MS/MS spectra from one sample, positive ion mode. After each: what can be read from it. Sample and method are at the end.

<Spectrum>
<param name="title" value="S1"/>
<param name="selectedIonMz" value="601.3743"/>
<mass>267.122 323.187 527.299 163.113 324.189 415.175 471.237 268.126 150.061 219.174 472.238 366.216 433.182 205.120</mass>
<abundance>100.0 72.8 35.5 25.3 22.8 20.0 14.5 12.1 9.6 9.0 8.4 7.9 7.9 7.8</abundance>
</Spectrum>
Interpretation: Ion C35H53O8+, likely [M+H]+ of C35H52O8; structure open. Likely class: Benzene and substituted derivatives. Estimated probability 0.76. Retention time: 513 s.
Annotated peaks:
- 527.299: C31H43O7+ (loss of C4H10O)
- 471.237: C27H35O7+
- 433.182: C23H29O8+
- 415.175: C23H27O7+
- 323.187: C18H27O5+
- 267.122: C14H19O5+
- 219.174: C15H23O+
- 205.120: C13H17O2+
Structure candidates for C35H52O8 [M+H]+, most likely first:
- CC(C)(C)c1cc(CCC(=O)OCC(CO)(CO)COC(=O)CCc2cc(C(C)(C)C)c(O)c(C(C)(C)C)c2)ccc1O (in silico) (0.12)
- something else (0.88)

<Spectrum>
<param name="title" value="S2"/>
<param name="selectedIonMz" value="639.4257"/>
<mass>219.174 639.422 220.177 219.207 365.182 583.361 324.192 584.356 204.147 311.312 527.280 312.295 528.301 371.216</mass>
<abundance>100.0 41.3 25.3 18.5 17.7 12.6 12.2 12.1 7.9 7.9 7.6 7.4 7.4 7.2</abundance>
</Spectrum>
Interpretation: Best ion formula, uncertain: C39H59O7+. This ion alone may not settle the call. Estimated probability 0.70. Retention time: 513 s.
Annotated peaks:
- 639.422: C39H59O7+ (precursor)
- 583.361: C35H51O7+ (loss of C4H8)
- 219.174: C15H23O+

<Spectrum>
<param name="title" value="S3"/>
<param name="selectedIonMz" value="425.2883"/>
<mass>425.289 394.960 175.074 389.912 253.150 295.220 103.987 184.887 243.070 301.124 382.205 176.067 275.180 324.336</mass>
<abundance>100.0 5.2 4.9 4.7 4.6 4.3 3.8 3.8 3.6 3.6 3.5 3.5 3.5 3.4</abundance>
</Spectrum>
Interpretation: Best ion formula, uncertain: C22H42NaO6+. A better scan would help confirm this. Retention time: 516 s.

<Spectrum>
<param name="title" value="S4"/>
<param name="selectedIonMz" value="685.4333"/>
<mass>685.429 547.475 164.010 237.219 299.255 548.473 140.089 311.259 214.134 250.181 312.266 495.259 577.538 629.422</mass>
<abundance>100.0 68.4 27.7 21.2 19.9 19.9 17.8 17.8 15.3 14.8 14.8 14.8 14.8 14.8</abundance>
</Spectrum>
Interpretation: Best ion formula, uncertain: C42H63NaO4P+. This ion alone may not settle the call. Retention time: 524 s.

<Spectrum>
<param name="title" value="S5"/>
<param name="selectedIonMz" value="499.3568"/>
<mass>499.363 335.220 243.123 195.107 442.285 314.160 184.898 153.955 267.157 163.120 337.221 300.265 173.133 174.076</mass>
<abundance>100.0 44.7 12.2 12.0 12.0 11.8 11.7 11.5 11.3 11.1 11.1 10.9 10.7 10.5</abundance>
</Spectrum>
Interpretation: By mass alone: 173.133 C13H17+. No confident formula. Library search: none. Retention time: 535 s.

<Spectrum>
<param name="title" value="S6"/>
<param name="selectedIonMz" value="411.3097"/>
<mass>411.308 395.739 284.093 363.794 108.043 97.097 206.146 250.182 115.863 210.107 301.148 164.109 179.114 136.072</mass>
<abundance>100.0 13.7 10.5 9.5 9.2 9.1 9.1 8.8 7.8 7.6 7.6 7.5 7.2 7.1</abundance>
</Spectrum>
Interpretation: Best ion formula, uncertain: C22H44NaO5+. This ion alone may not settle the call. Retention time: 539 s.

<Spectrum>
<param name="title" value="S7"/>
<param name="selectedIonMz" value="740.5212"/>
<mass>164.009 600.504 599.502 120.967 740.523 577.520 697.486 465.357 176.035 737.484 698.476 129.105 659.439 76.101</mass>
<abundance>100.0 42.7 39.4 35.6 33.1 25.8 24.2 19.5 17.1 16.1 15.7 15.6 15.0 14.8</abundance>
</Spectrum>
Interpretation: Probably PE 36:4, C41H74NO8P, as [M+H]+. Estimated probability 0.74. Retention time: 542 s.
Annotated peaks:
- 740.523: C41H75NO8P+ (precursor)
- 698.476: C38H69NO8P+ (loss of C3H6)
- 659.439: C39H64O6P+ (loss of C2H11NO2)
- 599.502: C39H67O4+
- 465.357: C28H49O5+
- 164.009: C4H7NO4P+

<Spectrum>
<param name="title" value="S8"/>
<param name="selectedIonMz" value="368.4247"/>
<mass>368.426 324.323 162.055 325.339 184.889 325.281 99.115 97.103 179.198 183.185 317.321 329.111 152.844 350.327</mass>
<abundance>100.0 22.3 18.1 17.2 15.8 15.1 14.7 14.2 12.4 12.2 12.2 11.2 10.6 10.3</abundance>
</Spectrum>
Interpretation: Best ion formula, uncertain: C25H54N+. A better scan would help confirm this. Much of the strong signal is not assigned to this ion. Retention time: 554 s.

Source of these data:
Organism listed for the study: Homo sapiens
MS platform: maXis
Preparation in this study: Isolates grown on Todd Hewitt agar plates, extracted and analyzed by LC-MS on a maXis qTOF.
This injection: medium: Todd Hewitt agar; material: clinical isolate from cystic fibrosis patient
Title: CF Strains Todd Hewitt Agar
